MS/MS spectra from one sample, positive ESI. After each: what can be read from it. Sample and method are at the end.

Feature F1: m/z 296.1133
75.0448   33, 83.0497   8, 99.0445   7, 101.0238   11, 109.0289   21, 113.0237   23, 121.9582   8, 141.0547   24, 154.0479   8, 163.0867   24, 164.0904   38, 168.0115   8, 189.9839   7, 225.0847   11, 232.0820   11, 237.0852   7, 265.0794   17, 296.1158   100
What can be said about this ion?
Fragments with one fitting formula: 163.0867 C9H11N2O+, 141.0547 C7H9O3+, 113.0237 C5H5O3+, 109.0289 C6H5O2+, 101.0238 C4H5O3+, 99.0445 C5H7O2+, 83.0497 C5H7O+. Eluted at 4.4 min.

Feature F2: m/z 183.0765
70.0659   22 [C4H8N+ (C4H3NO3 lost)], 81.0706   23 [C6H9+ (C2H2N2O3 lost)], 83.0498   19 [C5H7O+ (C3H4N2O2 lost)], 95.0245   21 [C4H3N2O+ (C4H8O2 lost)], 95.0496   41 [C6H7O+ (C2H4N2O2 lost)], 100.8949   30, 109.0288   18 [C6H5O2+ (C2H6N2O lost)], 109.0654   20 [C7H9O+ (CH2N2O2 lost)], 111.0446   29 [C6H7O2+ (C2H4N2O lost)], 123.0447   74 [C7H7O2+ (CH4N2O lost)], 123.0558   28 [C6H7N2O+ (C2H4O2 lost)], 137.0603   27, 141.0549   23 [C7H9O3+ (CH2N2 lost)], 141.9211   67, 155.0341   19, 155.0458   38 [C6H7N2O3+ (C2H4 lost)], 159.9316   58, 183.0776   100 [C8H11N2O3+ precursor]
Which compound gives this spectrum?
Likely formula C8H10N2O3 ([M+H]+, ion C8H11N2O3+). Eluted at 4.5 min.

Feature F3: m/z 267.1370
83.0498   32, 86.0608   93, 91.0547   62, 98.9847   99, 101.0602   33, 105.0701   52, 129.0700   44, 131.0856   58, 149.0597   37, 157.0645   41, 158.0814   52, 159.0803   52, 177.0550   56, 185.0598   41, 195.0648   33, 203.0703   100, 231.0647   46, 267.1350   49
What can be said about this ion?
Fragments with one fitting formula: 131.0856 C10H11+, 129.0700 C10H9+, 105.0701 C8H9+, 101.0602 C5H9O2+, 91.0547 C7H7+, 83.0498 C5H7O+. Eluted at 4.5 min.

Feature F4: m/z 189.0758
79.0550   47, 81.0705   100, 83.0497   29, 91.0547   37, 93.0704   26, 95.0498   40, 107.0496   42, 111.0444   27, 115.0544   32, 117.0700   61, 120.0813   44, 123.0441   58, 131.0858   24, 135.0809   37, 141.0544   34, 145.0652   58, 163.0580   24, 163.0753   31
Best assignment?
Fragments with one fitting formula: 135.0809 C9H11O+, 123.0441 C7H7O2+, 120.0813 C8H10N+, 111.0444 C6H7O2+, 95.0498 C6H7O+, 83.0497 C5H7O+, 81.0705 C6H9+. Eluted at 4.5 min.

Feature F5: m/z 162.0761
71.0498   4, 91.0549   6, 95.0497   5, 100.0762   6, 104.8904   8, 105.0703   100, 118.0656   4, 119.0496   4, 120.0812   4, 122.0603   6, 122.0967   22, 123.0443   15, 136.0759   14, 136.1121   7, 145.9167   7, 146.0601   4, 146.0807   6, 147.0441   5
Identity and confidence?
Composition C6H12NO4+; not identified further. A better scan would help confirm this. Some main peaks are unassigned, so the spectrum may be mixed. Eluted at 4.5 min.

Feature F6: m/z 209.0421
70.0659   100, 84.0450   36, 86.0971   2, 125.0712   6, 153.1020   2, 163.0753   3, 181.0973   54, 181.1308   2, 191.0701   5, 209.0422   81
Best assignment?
Unknown. Eluted at 4.6 min.

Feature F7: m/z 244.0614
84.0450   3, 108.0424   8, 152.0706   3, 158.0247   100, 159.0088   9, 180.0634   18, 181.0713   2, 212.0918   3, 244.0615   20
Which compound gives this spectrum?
Tentative formulas, best first: C8H15NNaO4S+ 0.11. Eluted at 4.6 min.

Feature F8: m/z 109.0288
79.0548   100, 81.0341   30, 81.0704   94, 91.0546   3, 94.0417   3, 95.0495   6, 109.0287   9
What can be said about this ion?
Ion formula probably C6H5O2+. Some main peaks are unassigned, so the spectrum may be mixed. Eluted at 4.6 min.

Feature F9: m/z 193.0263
83.0497   13 [C5H7O+ (C2H3ClO3 lost)], 87.0001   3, 95.0496   3, 105.0106   7 [C4H6ClO+ (C3H4O3 lost)], 111.0444   100 [C6H7O2+ (CH3ClO2 lost)], 114.9948   31 [C5H4ClO+ (C2H6O3 lost)], 129.0102   3, 131.9974   4, 133.0052   9 [C5H6ClO2+ (C2H4O2 lost)], 139.0390   18 [C7H7O3+ (H3ClO lost)], 147.0207   8 [C6H8ClO2+ (CH2O2 lost)], 175.0156   14 [C7H8ClO3+ (H2O lost)], 193.0264   10 [C7H10ClO4+ precursor]
What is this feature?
Likely formula C7H9ClO4 ([M+H]+, ion C7H10ClO4+). Eluted at 4.7 min.
Structure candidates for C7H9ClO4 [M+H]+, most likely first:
6-chloro-4,5-dihydroxy-2-(hydroxymethyl)cyclohex-2-en-1-one, O=C1C(CO)=CC(O)C(O)C1Cl (4%)
O=C1C=C(CO)C(O)C(O)C1Cl (in silico) (3%)
O=CC1=CC(O)C(O)C(O)C1Cl (in silico) (3%)
something else (90%)

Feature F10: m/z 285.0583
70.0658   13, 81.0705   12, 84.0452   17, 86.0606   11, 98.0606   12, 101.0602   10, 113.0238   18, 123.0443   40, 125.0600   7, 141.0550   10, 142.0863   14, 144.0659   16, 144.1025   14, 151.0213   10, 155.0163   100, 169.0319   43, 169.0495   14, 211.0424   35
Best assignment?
Fragments with one fitting formula: 141.0550 C7H9O3+, 125.0600 C7H9O2+, 123.0443 C7H7O2+, 113.0238 C5H5O3+, 101.0602 C5H9O2+, 98.0606 C5H8NO+. Eluted at 4.7 min.

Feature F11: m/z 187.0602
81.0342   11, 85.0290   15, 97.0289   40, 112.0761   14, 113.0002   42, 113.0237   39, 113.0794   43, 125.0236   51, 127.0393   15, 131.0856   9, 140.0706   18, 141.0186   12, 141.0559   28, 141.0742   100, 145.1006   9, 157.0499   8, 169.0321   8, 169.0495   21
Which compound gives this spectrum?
Ion formula probably C8H11O5+. Eluted at 4.7 min.

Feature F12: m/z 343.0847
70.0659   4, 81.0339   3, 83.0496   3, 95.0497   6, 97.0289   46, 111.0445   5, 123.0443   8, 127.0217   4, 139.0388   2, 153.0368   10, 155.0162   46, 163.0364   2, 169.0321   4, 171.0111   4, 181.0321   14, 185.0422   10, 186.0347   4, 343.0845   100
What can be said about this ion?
Losses from the precursor: C6H10O5 to 181.0321. Tentative formulas, best first: C15H19O7S+ 0.87. Top candidate: [M+H]+ of C15H18O7S. Assuming C15H19O7S+: fragments: 185.0422 C12H9S+, 181.0321 C9H9O2S+, 171.0111 C7H7O3S+, 169.0321 C8H9O2S+, 155.0162 C7H7O2S+, 153.0368 C8H9OS+, 139.0388 C7H7O3+, 127.0217 C6H7OS+, 123.0443 C7H7O2+, 111.0445 C6H7O2+, 97.0289 C5H5O2+, 95.0497 C6H7O+, 83.0496 C5H7O+, 81.0339 C5H5O+. Eluted at 4.8 min.

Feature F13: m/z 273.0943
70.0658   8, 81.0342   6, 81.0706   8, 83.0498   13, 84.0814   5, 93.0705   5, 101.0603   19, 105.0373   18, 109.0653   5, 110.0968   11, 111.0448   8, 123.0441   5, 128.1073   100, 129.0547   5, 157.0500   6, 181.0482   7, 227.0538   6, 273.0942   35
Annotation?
Fragments with one fitting formula: 129.0547 C6H9O3+, 111.0448 C6H7O2+, 110.0968 C7H12N+, 109.0653 C7H9O+, 101.0603 C5H9O2+. Eluted at 4.9 min.

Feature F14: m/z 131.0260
71.0498   7 [C4H7O+ (C2HCl lost)], 75.0003   18 [C3H4Cl+ (C3H4O lost)], 85.0290   3, 85.0653   4, 89.0158   3, 95.0496   100 [C6H7O+ (HCl lost)], 96.0574   14, 103.0313   39 [C5H8Cl+ (CO lost)], 113.0156   5 [C6H6Cl+ (H2O lost)], 113.0600   10, 131.0259   83 [C6H8ClO+ precursor]
Best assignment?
Likely formula C6H7ClO ([M+H]+, ion C6H8ClO+). Eluted at 4.9 min.

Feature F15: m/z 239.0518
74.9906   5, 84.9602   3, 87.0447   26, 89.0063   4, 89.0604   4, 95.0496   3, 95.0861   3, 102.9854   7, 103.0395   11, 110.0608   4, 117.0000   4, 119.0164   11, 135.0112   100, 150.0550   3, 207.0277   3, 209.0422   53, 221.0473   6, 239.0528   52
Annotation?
Losses from the precursor: CH2O to 209.0422. Tentative formulas, best first: C7H15N2O3S2+ 0.57. Top candidate: [M+H]+ of C7H14N2O3S2. Assuming C7H15N2O3S2+: fragment formulas: 209.0422 C6H13N2O2S2+, 135.0112 C4H7O3S+, 119.0164 C4H7O2S+, 117.0000 C4H5O2S+, 103.0395 C4H7O3+, 102.9854 C3H3O2S+, 87.0447 C4H7O2+, 74.9906 C2H3OS+. Eluted at 4.9 min.

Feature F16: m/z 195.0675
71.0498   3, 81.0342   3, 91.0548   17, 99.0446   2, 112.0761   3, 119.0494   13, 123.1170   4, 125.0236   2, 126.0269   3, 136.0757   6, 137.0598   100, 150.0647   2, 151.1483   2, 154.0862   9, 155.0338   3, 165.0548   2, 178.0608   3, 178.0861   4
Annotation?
Fragments with one fitting formula: 91.0548 C7H7+. Eluted at 4.9 min.

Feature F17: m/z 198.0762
80.0501   9 [C5H6N+ (C4H6O4 lost)], 83.0497   9 [C5H7O+ (C4H5NO3 lost)], 84.0450   28 [C4H6NO+ (C5H6O3 lost)], 94.0657   10 [C6H8N+ (C3H4O4 lost)], 98.0605   7 [C5H8NO+ (C4H4O3 lost)], 100.0762   14 [C5H10NO+ (C4H2O3 lost)], 110.0241   8 [C5H4NO2+ (C4H8O2 lost)], 115.0392   8 [C5H7O3+ (C4H5NO lost)], 122.0602   16 [C7H8NO+ (C2H4O3 lost)], 126.0916   7 [C7H12NO+ (C2O3 lost)], 128.0708   44 [C6H10NO2+ (C3H2O2 lost)], 130.0501   23 [C5H8NO3+ (C4H4O lost)], 140.0706   12 [C7H10NO2+ (C2H2O2 lost)], 144.0656   10 [C6H10NO3+ (C3H2O lost)], 154.0865   16 [C8H12NO2+ (CO2 lost)], 158.0368   100, 158.1545   7, 182.0822   7
What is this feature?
Likely formula C9H11NO4 ([M+H]+, ion C9H12NO4+). Eluted at 4.9 min.

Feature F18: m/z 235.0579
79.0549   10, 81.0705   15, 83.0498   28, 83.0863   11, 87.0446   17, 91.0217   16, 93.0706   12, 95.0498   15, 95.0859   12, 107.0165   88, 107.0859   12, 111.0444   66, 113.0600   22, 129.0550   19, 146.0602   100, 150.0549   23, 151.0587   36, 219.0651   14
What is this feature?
Fragments with one fitting formula: 129.0550 C6H9O3+, 113.0600 C6H9O2+, 111.0444 C6H7O2+, 107.0859 C8H11+, 95.0859 C7H11+, 87.0446 C4H7O2+, 81.0705 C6H9+. Eluted at 4.9 min.

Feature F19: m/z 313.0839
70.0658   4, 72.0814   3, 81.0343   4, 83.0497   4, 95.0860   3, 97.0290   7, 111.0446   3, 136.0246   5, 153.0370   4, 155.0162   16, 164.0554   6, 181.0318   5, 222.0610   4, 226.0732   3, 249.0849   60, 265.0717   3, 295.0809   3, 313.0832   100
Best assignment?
Fragments with one fitting formula: 111.0446 C6H7O2+, 97.0290 C5H5O2+, 83.0497 C5H7O+. Eluted at 5.0 min.

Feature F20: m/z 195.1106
70.0659   5 [C4H8N+ (C4H8NNaO2 lost)], 71.0499   25 [C4H7O+ (C4H9N2NaO lost)], 81.0341   4 [C5H5O+ (C3H11N2NaO lost)], 99.0446   19 [C5H7O2+ (C3H9N2Na lost)], 105.0704   6 [C8H9+ (H7N2NaO2 lost)], 107.0496   3 [C7H7O+ (CH9N2NaO lost)], 111.0445   6 [C6H7O2+ (C2H9N2Na lost)], 113.0600   7 [C6H9O2+ (C2H7N2Na lost)], 121.0651   4 [C8H9O+ (H7N2NaO lost)], 125.0236   9, 125.0708   5 [C6H9N2O+ (C2H7NaO lost)], 131.0704   10, 135.0455   6, 136.0476   7, 149.0599   15, 167.0700   4, 177.0549   18, 195.1102   100 [C8H16N2NaO2+ precursor]
Best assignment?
[M+Na]+ of C8H16N2O2, probably N-(4-acetamidobutyl)acetamide, CC(=O)NCCCCNC(C)=O. Class: Carboxylic acids and derivatives. Another ion of the same compound would help confirm this. Eluted at 5.1 min.

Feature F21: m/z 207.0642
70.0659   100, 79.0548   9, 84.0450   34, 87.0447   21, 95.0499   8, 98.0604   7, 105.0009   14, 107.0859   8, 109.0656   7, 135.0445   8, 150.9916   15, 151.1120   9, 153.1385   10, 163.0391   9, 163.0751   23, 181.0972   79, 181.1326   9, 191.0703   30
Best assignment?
Losses from the precursor: CO2 to 163.0751. Fragments with one fitting formula: 107.0859 C8H11+, 98.0604 C5H8NO+, 84.0450 C4H6NO+, 79.0548 C6H7+. Eluted at 5.1 min.

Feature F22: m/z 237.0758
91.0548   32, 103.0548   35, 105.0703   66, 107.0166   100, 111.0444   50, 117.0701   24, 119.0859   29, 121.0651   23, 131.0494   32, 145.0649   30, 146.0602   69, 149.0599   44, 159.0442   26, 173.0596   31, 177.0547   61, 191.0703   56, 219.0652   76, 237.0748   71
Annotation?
Losses from the precursor: H2O to 219.0652, CH2O2 to 191.0703, C2H4O2 to 177.0547, CH2O2 + H2O to 173.0596. Fragments with one fitting formula: 121.0651 C8H9O+, 119.0859 C9H11+, 117.0701 C9H9+, 111.0444 C6H7O2+, 105.0703 C8H9+, 103.0548 C8H7+, 91.0548 C7H7+. Eluted at 5.1 min.

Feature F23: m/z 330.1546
70.0659   8, 84.0450   12, 90.0557   9, 91.0547   9 [C7H7+], 105.0704   7 [C8H9+], 129.0703   6 [C10H9+], 131.0859   11 [C10H11+ (C5H13NO7 lost)], 149.0598   7 [C9H9O2+ (C6H15NO5 lost)], 157.0649   6 [C11H9O+ (C4H15NO6 lost)], 159.0803   14 [C11H11O+ (C4H13NO6 lost)], 177.0549   12 [C10H9O3+ (C5H15NO4 lost)], 185.0600   9 [C12H9O2+ (C3H15NO5 lost)], 195.0643   14, 203.0702   35 [C12H11O3+ (C3H13NO4 lost)], 231.0653   24 [C13H11O4+ (C2H13NO3 lost)], 237.0751   6, 249.0756   17 [C13H13O5+ (C2H11NO2 lost)], 267.0863   100 [C13H15O6+ (C2H9NO lost)]
Best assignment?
Ion formula probably C15H24NO7+. Eluted at 5.1 min.

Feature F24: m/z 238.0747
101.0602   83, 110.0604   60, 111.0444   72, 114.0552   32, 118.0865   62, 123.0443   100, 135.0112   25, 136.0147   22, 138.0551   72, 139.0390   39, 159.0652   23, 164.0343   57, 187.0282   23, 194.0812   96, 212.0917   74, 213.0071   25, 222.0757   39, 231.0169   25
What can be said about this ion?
Fragments with one fitting formula: 159.0652 C7H11O4+, 118.0865 C5H12NO2+, 114.0552 C5H8NO2+, 110.0604 C6H8NO+, 101.0602 C5H9O2+. Eluted at 5.2 min.

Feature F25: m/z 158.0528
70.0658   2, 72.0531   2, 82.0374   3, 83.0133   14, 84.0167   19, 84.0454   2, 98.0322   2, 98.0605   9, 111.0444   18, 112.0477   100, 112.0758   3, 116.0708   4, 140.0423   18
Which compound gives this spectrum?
Composition C7H9O4+; not identified further. The selected precursor is its M+1 isotope peak. Eluted at 5.2 min.

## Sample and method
Organism listed for the study: Streptomyces
Acquired on: Q Exactive
Study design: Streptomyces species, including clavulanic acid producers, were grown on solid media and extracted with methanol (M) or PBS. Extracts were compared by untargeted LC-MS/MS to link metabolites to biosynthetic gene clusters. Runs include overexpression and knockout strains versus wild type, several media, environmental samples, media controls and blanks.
Run details: genotype: wild type; extract: methanol
Dataset: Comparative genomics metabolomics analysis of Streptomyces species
